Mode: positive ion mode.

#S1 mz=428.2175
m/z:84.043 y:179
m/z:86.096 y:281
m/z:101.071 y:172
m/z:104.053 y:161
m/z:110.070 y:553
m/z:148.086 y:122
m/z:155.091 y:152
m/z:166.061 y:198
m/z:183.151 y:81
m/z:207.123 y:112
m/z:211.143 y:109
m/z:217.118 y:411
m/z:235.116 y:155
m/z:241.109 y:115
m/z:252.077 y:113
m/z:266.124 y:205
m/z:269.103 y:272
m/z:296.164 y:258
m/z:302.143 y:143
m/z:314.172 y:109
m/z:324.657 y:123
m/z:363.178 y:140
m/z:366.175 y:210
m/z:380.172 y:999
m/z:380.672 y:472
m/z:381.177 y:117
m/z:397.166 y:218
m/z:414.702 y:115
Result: By mass alone: 101.071 C4H9N2O+, 86.096 C5H12N+. Possible markers: 86.096 (leucine or isoleucine immonium). Formula: undetermined. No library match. RT 2.3 min.

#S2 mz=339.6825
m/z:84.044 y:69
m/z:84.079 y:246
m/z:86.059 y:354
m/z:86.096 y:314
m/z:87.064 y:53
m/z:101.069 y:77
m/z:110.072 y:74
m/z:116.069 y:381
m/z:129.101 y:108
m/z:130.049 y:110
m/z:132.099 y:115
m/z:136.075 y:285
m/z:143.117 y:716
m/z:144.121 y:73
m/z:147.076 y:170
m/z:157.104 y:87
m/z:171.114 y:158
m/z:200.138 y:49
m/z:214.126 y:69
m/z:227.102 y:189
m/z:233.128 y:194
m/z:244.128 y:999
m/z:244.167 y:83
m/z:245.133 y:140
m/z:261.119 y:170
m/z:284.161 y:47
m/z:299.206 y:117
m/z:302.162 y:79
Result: By mass alone: 86.096 C5H12N+, 86.059 C4H8NO+, 84.079 C5H10N+, 84.044 C4H6NO+. Possible markers: 86.096 (leucine or isoleucine immonium), 84.079 (lysine or pipecolate immonium). Formula: undetermined. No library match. RT 2.3 min.

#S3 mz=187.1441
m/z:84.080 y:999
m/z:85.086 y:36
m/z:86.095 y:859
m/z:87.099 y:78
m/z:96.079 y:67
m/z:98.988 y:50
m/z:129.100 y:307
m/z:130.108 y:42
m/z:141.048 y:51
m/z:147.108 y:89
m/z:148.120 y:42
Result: Composition C9H19N2O2+; not identified further. This scan alone may not settle the call. RT 2.3 min.
Assigned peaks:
84.080 C5H10N+
86.095 C5H12N+

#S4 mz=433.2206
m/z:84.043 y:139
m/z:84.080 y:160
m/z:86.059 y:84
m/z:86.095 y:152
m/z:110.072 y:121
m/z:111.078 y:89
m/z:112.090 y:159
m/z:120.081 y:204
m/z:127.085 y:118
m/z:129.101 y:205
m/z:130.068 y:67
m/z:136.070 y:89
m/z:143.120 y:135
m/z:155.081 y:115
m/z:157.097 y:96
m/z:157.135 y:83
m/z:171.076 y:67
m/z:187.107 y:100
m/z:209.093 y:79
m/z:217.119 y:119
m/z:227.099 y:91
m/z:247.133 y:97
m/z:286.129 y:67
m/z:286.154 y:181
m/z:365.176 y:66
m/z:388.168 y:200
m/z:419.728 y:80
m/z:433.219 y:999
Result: Ion C20H29N6O5+, likely [M+H]+ of C20H28N6O5; structure open. This scan alone may not settle the call. RT 2.2 min.
Candidates, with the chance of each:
N=C(N)NCCCC(NC(=O)C1CCC(=O)N1)C(=O)NC(Cc1ccccc1)C(=O)O as [M+H]+ (in silico), p=0.11
Glu-Arg-Phe, NC(N)=NCCCC(NC(=O)C(N)CCC(=O)O)C(=O)NC(Cc1ccccc1)C(=O)O as [M+H-H2O]+, p=0.03
not listed, p=0.86
Assigned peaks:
84.043 C4H6NO+
84.080 C5H10N+
86.059 C4H8NO+
110.072 C5H8N3+
120.081 C8H10N+
129.101 C6H13N2O+
136.070 C3H10N3O3+
155.081 C7H11N2O2+
157.097 C7H13N2O2+
171.076 C7H11N2O3+
187.107 C8H15N2O3+
209.093 C13H11N3+•
227.099 C8H13N5O3+•
247.133 C15H19O3+
286.129 C14H16N5O2+
286.154 C16H20N3O2+
433.219 C20H29N6O5+ (precursor)

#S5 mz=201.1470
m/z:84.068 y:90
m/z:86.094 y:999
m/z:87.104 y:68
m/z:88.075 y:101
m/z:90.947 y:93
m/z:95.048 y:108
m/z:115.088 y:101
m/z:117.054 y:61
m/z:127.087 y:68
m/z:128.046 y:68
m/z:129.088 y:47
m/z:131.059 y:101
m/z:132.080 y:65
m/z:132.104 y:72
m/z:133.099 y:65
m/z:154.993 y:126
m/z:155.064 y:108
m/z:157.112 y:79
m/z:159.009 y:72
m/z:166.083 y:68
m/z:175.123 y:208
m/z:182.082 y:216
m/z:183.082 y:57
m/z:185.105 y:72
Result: Tentative composition C11H21O3+. This scan alone may not settle the call. Some main peaks are unassigned, so the spectrum may be mixed. RT 2.3 min.

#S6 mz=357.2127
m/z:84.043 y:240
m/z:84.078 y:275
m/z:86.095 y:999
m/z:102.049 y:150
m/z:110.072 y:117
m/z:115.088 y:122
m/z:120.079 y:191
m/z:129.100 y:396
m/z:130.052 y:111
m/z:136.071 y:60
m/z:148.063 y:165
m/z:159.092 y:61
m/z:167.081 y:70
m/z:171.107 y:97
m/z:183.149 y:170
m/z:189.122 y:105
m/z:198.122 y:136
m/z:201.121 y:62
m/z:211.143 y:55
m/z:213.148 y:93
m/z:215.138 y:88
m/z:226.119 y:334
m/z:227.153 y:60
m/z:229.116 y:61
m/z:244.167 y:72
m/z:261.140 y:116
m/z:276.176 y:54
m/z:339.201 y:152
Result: Ion C16H29N4O5+, likely [M+H]+ of C16H28N4O5; structure open. RT 2.3 min.
Assigned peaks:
86.095 C5H12N+
110.072 C5H8N3+
120.079 C8H10N+
130.052 C8H6N2+•
136.071 C3H10N3O3+
148.063 C8H8N2O+•
159.092 C10H11N2+
167.081 C8H11N2O2+
183.149 C10H19N2O+
189.122 C8H17N2O3+
198.122 C9H16N3O2+
211.143 C11H19N2O2+
213.148 C12H21O3+
215.138 C10H19N2O3+
226.119 C10H16N3O3+
227.153 C15H19N2+
229.116 C10H17N2O4+
339.201 C16H27N4O4+ (loss of H2O)

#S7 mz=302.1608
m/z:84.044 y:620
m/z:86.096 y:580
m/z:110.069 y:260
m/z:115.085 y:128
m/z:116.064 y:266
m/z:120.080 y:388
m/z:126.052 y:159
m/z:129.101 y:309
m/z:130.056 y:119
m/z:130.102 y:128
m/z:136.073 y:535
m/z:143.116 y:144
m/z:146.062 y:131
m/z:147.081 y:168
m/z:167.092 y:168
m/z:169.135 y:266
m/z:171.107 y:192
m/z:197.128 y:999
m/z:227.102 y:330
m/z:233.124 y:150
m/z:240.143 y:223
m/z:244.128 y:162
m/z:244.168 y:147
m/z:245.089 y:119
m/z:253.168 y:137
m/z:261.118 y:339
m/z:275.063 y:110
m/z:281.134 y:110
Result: By mass alone: 86.096 C5H12N+, 84.044 C4H6NO+. Possible markers: 86.096 (leucine or isoleucine immonium), 84.044 (glutamate or glutamine fragment). Formula: undetermined. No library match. RT 2.3 min.

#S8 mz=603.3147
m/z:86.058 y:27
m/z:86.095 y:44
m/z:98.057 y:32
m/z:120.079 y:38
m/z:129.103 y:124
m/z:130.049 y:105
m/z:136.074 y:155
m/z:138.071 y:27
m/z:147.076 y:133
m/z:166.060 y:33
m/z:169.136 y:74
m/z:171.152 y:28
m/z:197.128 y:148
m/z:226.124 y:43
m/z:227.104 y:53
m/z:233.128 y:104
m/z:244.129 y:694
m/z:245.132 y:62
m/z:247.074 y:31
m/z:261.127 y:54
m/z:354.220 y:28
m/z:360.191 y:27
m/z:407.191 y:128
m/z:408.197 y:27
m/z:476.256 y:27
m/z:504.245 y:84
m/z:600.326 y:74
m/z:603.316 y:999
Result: Likely CC(C)C(N)C(=O)N1CCCC1C(=O)NC(Cc1ccc(O)cc1)C(=O)N1CCCC1C(=O)NC(CCC(N)=O)C(=O)O or a close isomer (C29H42N6O8, [M+H]+). RT 2.3 min.
Candidates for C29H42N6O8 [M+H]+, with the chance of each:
CC(C)C(N)C(=O)N1CCCC1C(=O)NC(Cc1ccc(O)cc1)C(=O)N1CCCC1C(=O)NC(CCC(N)=O)C(=O)O, p=0.74
not listed, p=0.26
Assigned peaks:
129.103 C6H13N2O+
130.049 C5H8NO3+
147.076 C5H11N2O3+
166.060 C7H8N3O2+
197.128 C10H17N2O2+
233.128 C13H17N2O2+
244.129 C10H18N3O4+
247.074 C17H11O2+
261.127 C19H17O+
407.191 C19H27N4O6+
504.245 C24H34N5O7+ (loss of C5H9NO)
603.316 C29H43N6O8+ (precursor)

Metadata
Species named by the depositors: Homo sapiens
Instrument: maXis
This injection: material: culture supernatant; strain: Klebsiella pneumoniae subsp. pneumoniae WGLW3; setting: aerobic; method: C18 reverse phase, positive ESI, maXis Impact HD; extract: SPE, 100% methanol elution; medium: brain heart infusion broth
Dataset: HMP cultures full set
